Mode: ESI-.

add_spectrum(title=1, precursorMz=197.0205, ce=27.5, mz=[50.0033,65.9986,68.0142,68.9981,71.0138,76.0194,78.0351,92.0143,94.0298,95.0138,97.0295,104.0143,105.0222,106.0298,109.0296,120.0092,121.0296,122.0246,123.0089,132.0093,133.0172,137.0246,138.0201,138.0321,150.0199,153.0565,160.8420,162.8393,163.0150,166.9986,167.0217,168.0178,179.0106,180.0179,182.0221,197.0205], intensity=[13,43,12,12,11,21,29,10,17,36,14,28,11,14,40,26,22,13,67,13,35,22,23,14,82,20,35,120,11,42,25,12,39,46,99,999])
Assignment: Likely formula C7H6N2O5 ([M-H]-, ion C7H5N2O5-).

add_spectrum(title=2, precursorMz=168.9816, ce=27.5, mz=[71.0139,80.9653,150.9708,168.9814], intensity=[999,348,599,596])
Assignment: [M-H]- of C3H6O6S, probably 3-sulfolactic acid, O=C(O)C(O)CS(=O)(=O)O. (p = 0.77).
Peaks:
168.9814 C3H5O6S- precursor
150.9708 C3H3O5S- (H2O lost)
80.9653 HO3S- (C3H4O3 lost)
71.0139 C3H3O2- (H2O4S lost)
Structure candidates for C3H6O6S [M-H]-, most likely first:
3-sulfolactic acid, O=C(O)C(O)CS(=O)(=O)O 0.77
none of these 0.23

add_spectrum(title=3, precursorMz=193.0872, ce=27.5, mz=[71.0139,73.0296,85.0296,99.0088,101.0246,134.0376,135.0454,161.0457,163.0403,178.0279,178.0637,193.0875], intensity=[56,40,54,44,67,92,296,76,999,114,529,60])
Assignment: Tentatively Methoxyeugenol, C=CCc1cc(OC)c(O)c(OC)c1 (C11H14O3, [M-H]-). Class: Phenols. (p = 0.57).
Peaks:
193.0875 C11H13O3- precursor
178.0637 C10H10O3-•
163.0403 C9H7O3- (C2H6 lost)
135.0454 C8H7O2- (C3H6O lost)
101.0246 C4H5O3- (C7H8 lost)
99.0088 C4H3O3- (C7H10 lost)
85.0296 C4H5O2- (C7H8O lost)
73.0296 C3H5O2- (C8H8O lost)
71.0139 C3H3O2- (C8H10O lost)
Structure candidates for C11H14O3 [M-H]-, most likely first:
Methoxyeugenol, C=CCc1cc(OC)c(O)c(OC)c1 0.57
none of these 0.43

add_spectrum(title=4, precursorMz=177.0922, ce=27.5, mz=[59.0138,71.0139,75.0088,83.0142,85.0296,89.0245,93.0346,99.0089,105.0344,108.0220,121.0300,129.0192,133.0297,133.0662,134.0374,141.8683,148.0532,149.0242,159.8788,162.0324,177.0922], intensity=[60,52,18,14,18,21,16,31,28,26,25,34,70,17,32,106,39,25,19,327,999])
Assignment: Likely formula C11H14O2 ([M-H]-, ion C11H13O2-).

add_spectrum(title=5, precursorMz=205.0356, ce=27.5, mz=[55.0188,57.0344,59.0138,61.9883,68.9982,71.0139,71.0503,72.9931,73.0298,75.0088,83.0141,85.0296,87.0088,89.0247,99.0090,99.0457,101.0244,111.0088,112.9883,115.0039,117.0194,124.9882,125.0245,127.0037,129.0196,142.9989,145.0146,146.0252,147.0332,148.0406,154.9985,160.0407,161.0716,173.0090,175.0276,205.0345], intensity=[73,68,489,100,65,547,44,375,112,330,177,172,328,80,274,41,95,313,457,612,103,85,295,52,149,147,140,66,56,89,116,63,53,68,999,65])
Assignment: Ion formula C7H9O7-; adduct and structure open. (p = 1.00).
Peaks:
205.0345 C7H9O7- precursor
173.0090 C6H5O6- (CH4O lost)
145.0146 C5H5O5- (C2H4O2 lost)
142.9989 C5H3O5- (C2H6O2 lost)
129.0196 C5H5O4- (C2H4O3 lost)
127.0037 C5H3O4- (C2H6O3 lost)
125.0245 C6H5O3- (CH4O4 lost)
117.0194 C4H5O4- (C3H4O3 lost)
115.0039 C4H3O4- (C3H6O3 lost)
112.9883 C4HO4- (C3H8O3 lost)
111.0088 C5H3O3- (C2H6O4 lost)
101.0244 C4H5O3- (C3H4O4 lost)
99.0457 C5H7O2- (C2H2O5 lost)
99.0090 C4H3O3- (C3H6O4 lost)
89.0247 C3H5O3- (C4H4O4 lost)
87.0088 C3H3O3- (C4H6O4 lost)
85.0296 C4H5O2- (C3H4O5 lost)
83.0141 C4H3O2- (C3H6O5 lost)
75.0088 C2H3O3- (C5H6O4 lost)
73.0298 C3H5O2- (C4H4O5 lost)
72.9931 C2HO3- (C5H8O4 lost)
71.0503 C4H7O- (C3H2O6 lost)
71.0139 C3H3O2- (C4H6O5 lost)
68.9982 C3HO2- (C4H8O5 lost)
59.0138 C2H3O2- (C5H6O5 lost)
57.0344 C3H5O- (C4H4O6 lost)
55.0188 C3H3O- (C4H6O6 lost)

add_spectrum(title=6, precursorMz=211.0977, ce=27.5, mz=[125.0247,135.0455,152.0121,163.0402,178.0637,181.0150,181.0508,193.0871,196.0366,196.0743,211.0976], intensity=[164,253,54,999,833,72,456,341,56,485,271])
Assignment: [M-H]- of C11H16O4; a weak lead is CCC(O)c1cc(OC)c(O)c(OC)c1 or something close to it. (p = 0.50).
Peaks:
211.0976 C11H15O4- precursor
196.0743 C10H12O4-•
193.0871 C11H13O3- (H2O lost)
181.0508 C9H9O4- (C2H6 lost)
178.0637 C10H10O3-•
163.0402 C9H7O3- (C2H8O lost)
135.0455 C8H7O2- (C3H8O2 lost)
125.0247 C6H5O3- (C5H10O lost)
Structure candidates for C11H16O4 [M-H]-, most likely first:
CCC(O)c1cc(OC)c(O)c(OC)c1 0.26
none of these 0.74

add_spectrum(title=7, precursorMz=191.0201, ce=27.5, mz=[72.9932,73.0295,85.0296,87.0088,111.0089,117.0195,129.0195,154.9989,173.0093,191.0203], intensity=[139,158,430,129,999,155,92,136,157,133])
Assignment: [M-H]- of C6H8O7, probably Citric acid, O=C(O)CC(O)(CC(=O)O)C(=O)O. Class: Carboxylic acids and derivatives. (p = 0.90).
Peaks:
191.0203 C6H7O7- precursor
173.0093 C6H5O6- (H2O lost)
129.0195 C5H5O4- (CH2O3 lost)
117.0195 C4H5O4- (C2H2O3 lost)
111.0089 C5H3O3- (CH4O4 lost)
87.0088 C3H3O3- (C3H4O4 lost)
85.0296 C4H5O2- (C2H2O5 lost)
73.0295 C3H5O2- (C3H2O5 lost)
72.9932 C2HO3- (C4H6O4 lost)
Structure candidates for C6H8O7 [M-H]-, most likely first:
Citric acid, O=C(O)CC(O)(CC(=O)O)C(=O)O 0.90
none of these 0.10

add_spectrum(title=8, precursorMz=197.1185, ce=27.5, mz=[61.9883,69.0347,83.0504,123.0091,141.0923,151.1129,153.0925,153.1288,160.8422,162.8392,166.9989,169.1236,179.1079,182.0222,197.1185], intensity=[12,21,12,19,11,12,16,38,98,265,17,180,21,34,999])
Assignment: Ion formula C11H17O3-; adduct and structure open.

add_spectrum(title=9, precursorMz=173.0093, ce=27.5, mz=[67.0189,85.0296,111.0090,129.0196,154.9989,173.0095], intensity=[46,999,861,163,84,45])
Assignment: [M-H]- of C6H6O6, probably Aconitic acid, O=C(O)C=C(CC(=O)O)C(=O)O. Class: Carboxylic acids and derivatives. (p = 0.86).
Peaks:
173.0095 C6H5O6- precursor
129.0196 C5H5O4- (CO2 lost)
111.0090 C5H3O3- (CH2O3 lost)
85.0296 C4H5O2- (C2O4 lost)
67.0189 C4H3O- (C2H2O5 lost)
Structure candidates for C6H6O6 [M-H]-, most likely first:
Aconitic acid, O=C(O)C=C(CC(=O)O)C(=O)O 0.86
none of these 0.14

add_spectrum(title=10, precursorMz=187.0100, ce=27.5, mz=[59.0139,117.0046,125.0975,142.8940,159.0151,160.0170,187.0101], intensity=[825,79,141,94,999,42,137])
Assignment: Mass differences fit CO to 159.0151.

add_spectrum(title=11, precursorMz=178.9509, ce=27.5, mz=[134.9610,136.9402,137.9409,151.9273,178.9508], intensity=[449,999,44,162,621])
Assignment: Likely inorganic or metal-containing ion. (p = 0.80).

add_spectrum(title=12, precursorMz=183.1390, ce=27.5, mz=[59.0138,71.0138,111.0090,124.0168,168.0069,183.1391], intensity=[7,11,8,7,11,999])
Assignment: Likely formula C11H20O2 ([M-H]-, ion C11H19O2-).

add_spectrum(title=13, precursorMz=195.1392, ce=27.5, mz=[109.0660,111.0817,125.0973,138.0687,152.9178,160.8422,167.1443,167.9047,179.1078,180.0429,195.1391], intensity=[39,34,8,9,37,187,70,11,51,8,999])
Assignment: Ion formula C12H19O2-; adduct and structure open.

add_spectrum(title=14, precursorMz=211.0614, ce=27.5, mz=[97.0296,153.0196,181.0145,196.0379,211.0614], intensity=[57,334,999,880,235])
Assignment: Tentatively Methyl syringate, COC(=O)c1cc(OC)c(O)c(OC)c1 (C10H12O5, [M-H]-). Class: Organooxygen compounds. (p = 0.52).
Peaks:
211.0614 C10H11O5- precursor
196.0379 C9H8O5-•
181.0145 C8H5O5- (C2H6 lost)
153.0196 C7H5O4- (C3H6O lost)
97.0296 C5H5O2- (C5H6O3 lost)
Structure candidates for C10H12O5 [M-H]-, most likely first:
Methyl syringate, COC(=O)c1cc(OC)c(O)c(OC)c1 0.52
1-(2,4-dihydroxy-3,6-dimethoxyphenyl)ethanone, COc1cc(O)c(OC)c(O)c1C(C)=O 0.06
1-(2,5-dihydroxy-3,4-dimethoxyphenyl)ethanone, COc1c(O)cc(C(C)=O)c(O)c1OC 0.04
none of these 0.38

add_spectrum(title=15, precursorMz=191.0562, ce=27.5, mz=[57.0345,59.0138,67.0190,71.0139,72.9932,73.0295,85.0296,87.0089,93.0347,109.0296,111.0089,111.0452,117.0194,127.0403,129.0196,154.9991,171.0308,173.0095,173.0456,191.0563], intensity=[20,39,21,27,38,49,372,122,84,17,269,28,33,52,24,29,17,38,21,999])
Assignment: [M-H]- of C7H12O6, probably Quinic acid, O=C(O)C1(O)CC(O)C(O)C(O)C1. Class: Organooxygen compounds. (p = 0.81).
Peaks:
191.0563 C7H11O6- precursor
173.0456 C7H9O5- (H2O lost)
129.0196 C5H5O4- (C2H6O2 lost)
127.0403 C6H7O3- (CH2O2 + H2O lost)
117.0194 C4H5O4- (C3H6O2 lost)
111.0452 C6H7O2- (CH4O4 lost)
111.0089 C5H3O3- (C2H8O3 lost)
109.0296 C6H5O2- (CH6O4 lost)
93.0347 C6H5O- (CH6O5 lost)
87.0089 C3H3O3- (C4H8O3 lost)
85.0296 C4H5O2- (C3H6O4 lost)
73.0295 C3H5O2- (C4H6O4 lost)
72.9932 C2HO3- (C5H10O3 lost)
71.0139 C3H3O2- (C4H8O4 lost)
67.0190 C4H3O- (C3H8O5 lost)
59.0138 C2H3O2- acetate or sugar cross-ring ion
57.0345 C3H5O- (C4H6O5 lost)
Structure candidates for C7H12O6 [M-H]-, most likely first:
Quinic acid, O=C(O)C1(O)CC(O)C(O)C(O)C1 0.81
none of these 0.19

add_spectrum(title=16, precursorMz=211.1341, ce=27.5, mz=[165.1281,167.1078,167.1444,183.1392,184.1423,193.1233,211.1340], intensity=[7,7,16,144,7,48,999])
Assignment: Probably FA 12:2;O, C12H20O3, as [M-H]-. (p = 0.77).
Peaks:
211.1340 C12H19O3- precursor
193.1233 C12H17O2- (H2O lost)
183.1392 C11H19O2- (CO lost)
167.1444 C11H19O- (CO2 lost)
167.1078 C10H15O2- (C2H4O lost)
165.1281 C11H17O- (CH2O2 lost)

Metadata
Species named by the depositors: Phyllostachys edulis
MS platform: Q Exactive
Data set: Reference metabolome of Phyllostachys edulis, several tissues, redundant spectra removed
